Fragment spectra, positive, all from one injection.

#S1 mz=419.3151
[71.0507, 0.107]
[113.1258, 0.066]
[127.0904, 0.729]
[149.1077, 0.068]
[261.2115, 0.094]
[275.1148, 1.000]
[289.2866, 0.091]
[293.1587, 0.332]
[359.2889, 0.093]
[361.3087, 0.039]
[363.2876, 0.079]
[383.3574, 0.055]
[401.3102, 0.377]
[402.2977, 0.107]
Ion formula probably C26H43O4+. Much of the strong signal is not assigned to this ion. Retention 13.4 min.

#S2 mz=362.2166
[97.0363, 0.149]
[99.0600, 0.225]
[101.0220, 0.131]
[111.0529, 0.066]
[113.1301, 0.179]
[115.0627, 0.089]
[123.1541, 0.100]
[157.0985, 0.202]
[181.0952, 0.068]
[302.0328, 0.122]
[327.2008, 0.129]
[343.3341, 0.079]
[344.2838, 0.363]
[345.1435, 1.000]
The ion is C17H32NO7+. A better scan would help confirm this. Retention 13.5 min.

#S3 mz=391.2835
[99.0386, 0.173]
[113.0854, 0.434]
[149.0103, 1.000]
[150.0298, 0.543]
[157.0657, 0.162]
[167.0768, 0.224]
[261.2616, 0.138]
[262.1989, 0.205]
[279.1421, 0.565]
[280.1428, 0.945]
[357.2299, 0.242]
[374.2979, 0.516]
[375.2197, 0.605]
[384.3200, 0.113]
Ion formula probably C24H39O4+. A better scan would help confirm this. Much of the strong signal is not assigned to this ion. Retention 13.5 min.

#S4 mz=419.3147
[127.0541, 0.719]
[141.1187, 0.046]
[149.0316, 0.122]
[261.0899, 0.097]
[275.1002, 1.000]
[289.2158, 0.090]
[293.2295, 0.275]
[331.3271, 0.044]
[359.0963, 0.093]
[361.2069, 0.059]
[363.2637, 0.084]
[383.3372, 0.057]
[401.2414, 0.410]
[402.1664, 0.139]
The ion is C26H43O4+. A better scan would help confirm this. Much of the strong signal is not assigned to this ion. Retention 13.7 min.

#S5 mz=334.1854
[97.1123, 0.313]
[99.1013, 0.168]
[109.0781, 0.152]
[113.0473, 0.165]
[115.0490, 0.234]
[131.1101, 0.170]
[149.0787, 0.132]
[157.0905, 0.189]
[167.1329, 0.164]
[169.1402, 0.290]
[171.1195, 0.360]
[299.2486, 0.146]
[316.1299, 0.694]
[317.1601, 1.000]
Neutral losses: NH3 to 317.1601. Ion formula probably C15H28NO7+. A better scan would help confirm this. Retention 14.1 min.

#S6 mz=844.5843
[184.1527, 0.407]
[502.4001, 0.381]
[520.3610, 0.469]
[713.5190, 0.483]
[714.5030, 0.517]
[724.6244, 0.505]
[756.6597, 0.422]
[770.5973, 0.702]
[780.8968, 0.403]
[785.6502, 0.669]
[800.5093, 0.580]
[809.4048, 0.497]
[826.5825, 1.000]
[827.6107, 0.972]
Ion formula probably C49H83NO8P+. A better scan would help confirm this. Retention 14.5 min.

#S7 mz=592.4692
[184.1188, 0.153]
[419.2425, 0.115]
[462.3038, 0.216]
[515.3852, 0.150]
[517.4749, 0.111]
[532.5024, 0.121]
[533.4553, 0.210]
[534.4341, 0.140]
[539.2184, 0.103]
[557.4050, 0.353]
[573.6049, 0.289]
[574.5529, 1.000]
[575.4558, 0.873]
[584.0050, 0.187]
The ion is C32H67NO6P+. A better scan would help confirm this. Retention 14.7 min.

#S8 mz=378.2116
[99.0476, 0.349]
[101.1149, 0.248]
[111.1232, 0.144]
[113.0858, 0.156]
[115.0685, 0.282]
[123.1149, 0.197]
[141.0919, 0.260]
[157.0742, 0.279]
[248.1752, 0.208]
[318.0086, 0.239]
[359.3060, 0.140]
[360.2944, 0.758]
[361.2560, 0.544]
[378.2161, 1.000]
No annotation. Retention 14.7 min.

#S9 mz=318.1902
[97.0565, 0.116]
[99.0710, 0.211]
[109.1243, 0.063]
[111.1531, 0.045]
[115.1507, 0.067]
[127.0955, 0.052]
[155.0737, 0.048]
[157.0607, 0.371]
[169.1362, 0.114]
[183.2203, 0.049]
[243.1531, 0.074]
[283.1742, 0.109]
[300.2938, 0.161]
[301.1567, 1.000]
The ion is C15H28NO6+. A better scan would help confirm this. Much of the strong signal is not assigned to this ion. Retention 14.8 min.

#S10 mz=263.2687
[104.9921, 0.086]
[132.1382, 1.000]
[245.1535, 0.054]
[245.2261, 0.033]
Ion formula probably C14H35N2O2+. (p = 0.74). Retention 14.9 min.

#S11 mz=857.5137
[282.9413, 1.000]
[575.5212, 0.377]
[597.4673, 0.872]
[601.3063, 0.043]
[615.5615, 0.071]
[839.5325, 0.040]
Ion formula probably C43H79NaO13P+. A better scan would help confirm this. Retention 15.2 min.

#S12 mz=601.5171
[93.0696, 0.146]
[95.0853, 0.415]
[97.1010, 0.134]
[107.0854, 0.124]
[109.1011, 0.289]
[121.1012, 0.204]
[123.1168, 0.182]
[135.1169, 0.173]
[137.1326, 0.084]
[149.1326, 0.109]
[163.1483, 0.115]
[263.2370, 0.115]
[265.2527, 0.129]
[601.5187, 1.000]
C39H69O4+; most likely C39H70O5 as [M+H-H2O]+. No structure assigned. (p = 0.83). Retention 15.6 min.

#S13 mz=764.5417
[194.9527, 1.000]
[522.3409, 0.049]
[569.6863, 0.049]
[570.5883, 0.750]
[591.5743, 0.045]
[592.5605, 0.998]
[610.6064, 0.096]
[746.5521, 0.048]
Ion formula probably C40H79NO10P+. A better scan would help confirm this. Retention 16.0 min.

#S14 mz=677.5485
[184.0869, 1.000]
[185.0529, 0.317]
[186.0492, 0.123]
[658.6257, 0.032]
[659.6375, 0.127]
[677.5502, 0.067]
Ion formula probably C37H76N2O6P+. The selected precursor is its M+2 isotope peak. Retention 16.1 min.

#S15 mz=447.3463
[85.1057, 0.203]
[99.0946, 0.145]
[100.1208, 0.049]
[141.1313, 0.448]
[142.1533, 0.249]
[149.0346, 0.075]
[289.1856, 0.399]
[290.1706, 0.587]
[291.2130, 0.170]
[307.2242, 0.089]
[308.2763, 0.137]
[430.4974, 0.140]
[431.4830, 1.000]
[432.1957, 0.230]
Ion formula probably C28H47O4+. Much of the strong signal is not assigned to this ion. Retention 16.4 min.

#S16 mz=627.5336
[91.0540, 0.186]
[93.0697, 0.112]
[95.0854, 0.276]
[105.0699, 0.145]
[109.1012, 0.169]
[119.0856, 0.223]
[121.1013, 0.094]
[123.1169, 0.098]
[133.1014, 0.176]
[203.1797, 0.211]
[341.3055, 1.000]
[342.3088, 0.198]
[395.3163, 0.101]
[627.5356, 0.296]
Main product ions: 341.3055 C21H41O3+, 203.1797 C15H23+, 119.0856 C9H11+, 95.0854 C7H11+. Ion formula probably C41H71O4+. Retention 16.9 min.

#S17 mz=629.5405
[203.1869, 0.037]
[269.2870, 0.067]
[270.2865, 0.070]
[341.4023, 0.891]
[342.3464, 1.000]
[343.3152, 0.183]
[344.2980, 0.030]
Ion formula probably C41H71O4+. The selected precursor is its M+2 isotope peak. Retention 17.0 min.

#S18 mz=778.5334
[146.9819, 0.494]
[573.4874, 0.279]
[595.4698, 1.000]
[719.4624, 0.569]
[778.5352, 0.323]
Neutral losses: C3H9N to 719.4624. Fragments: 719.4624 C39H69NaO8P+, 146.9819 C2H5NaO4P+. Ion formula probably C42H78NNaO8P+. Class: Glycerophospholipids. (p = 0.51). Retention 17.5 min.

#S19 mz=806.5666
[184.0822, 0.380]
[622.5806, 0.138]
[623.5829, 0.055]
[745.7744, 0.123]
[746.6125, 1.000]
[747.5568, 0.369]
Ion formula probably C46H81NO8P+. Much of the strong signal is not assigned to this ion. Retention 17.7 min.

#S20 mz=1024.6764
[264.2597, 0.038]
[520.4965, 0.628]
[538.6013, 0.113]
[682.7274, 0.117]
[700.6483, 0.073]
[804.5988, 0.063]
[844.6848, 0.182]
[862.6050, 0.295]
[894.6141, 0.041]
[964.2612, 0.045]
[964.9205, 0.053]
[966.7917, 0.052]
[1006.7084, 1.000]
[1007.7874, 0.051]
Ion formula probably C52H98NO18+. A better scan would help confirm this. Much of the strong signal is not assigned to this ion. Retention 17.8 min.

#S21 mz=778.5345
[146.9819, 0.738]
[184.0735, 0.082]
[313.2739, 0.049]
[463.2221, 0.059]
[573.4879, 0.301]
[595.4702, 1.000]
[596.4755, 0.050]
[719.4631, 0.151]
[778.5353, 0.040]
Neutral losses: C3H9N to 719.4631. Ion formula probably C42H78NNaO8P+. Class: Glycerophospholipids. (p = 0.51). Retention 18.0 min.

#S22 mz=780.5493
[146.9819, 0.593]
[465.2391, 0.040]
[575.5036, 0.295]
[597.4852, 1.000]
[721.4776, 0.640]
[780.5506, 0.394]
Neutral losses: C3H9N to 721.4776. C42H80NNaO8P+; most likely C42H80NO8P as [M+Na]+. No structure assigned. Class: Glycerophospholipids. (p = 0.83). Retention 18.9 min.

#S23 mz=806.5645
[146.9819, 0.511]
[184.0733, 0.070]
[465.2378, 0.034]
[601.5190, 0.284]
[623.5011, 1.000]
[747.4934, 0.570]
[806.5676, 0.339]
Neutral losses: C3H9N to 747.4934. Likely the lipid PC 36:3 (C44H82NO8P, [M+Na]+). (p = 0.84). Retention 19.2 min.

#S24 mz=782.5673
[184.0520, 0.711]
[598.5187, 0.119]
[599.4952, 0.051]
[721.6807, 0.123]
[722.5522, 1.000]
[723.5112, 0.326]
Ion formula probably C44H81NO8P+. A better scan would help confirm this. Retention 19.2 min.

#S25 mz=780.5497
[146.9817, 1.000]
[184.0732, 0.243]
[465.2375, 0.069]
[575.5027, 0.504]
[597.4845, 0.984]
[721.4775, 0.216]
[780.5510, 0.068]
Neutral losses: C3H9N to 721.4775. Fragments: 721.4775 C39H71NaO8P+, 465.2375 C23H39NaO6P+, 146.9817 C2H5NaO4P+. C42H80NNaO8P+; most likely C42H80NO8P as [M+Na]+. No structure assigned. Class: Glycerophospholipids. (p = 0.83). Retention 19.4 min.

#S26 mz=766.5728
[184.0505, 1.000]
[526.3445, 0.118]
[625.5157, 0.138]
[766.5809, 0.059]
Ion formula probably C44H81NO7P+. Retention 19.8 min.

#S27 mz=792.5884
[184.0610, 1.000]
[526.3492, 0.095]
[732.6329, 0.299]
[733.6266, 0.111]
Ion formula probably C46H83NO7P+. A better scan would help confirm this. (p = 0.71). Retention 19.9 min.

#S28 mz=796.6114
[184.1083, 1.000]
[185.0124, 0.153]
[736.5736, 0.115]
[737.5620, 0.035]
Ion formula probably C46H85NO7P+. The selected precursor is its M+2 isotope peak. (p = 0.71). Retention 20.1 min.

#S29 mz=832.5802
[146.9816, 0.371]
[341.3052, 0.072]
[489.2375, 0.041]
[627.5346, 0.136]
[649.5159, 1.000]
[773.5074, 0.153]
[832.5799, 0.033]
Neutral losses: C3H9N to 773.5074. Main product ions: 773.5074 C43H75NaO8P+, 341.3052 C21H41O3+, 146.9816 C2H5NaO4P+. A weak lead: PC 38:4, C46H84NO8P, [M+Na]+. (p = 0.50). Retention 20.7 min.

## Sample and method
MS platform: LTQ Velos ETD
This injection: method: LC-MS/MS lipidomics positive mode; run type: pooled QC
Data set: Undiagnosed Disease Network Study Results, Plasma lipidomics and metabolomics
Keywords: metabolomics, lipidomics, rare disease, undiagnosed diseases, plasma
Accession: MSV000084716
